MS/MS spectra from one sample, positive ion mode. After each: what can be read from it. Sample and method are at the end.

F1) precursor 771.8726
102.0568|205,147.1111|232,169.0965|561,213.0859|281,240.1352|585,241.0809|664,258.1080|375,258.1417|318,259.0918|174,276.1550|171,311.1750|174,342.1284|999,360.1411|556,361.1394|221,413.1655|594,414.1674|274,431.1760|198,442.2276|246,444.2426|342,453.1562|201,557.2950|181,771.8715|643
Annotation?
No formula scored well. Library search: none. RT 2.4 min.

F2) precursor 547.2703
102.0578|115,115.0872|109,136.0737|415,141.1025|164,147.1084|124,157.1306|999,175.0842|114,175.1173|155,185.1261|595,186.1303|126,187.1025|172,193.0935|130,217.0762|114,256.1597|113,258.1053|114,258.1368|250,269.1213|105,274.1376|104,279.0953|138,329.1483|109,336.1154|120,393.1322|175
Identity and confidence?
Low-mass fragments fit 141.1025 C7H13N2O+, 115.0872 C5H11N2O+. No formula scored well. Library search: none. RT 2.4 min.

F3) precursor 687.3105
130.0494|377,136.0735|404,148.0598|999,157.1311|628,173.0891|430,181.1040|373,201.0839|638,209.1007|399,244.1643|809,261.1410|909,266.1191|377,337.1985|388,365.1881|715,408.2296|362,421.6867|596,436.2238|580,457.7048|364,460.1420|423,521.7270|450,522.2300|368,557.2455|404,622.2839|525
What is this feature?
Low-mass fragments fit 130.0494 C5H8NO3+. No formula scored well. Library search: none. RT 2.5 min.

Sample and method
Organism: Homo sapiens
MS platform: maXis
Method: organic extract, maXis
Material: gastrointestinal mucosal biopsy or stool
Title: Human dataset
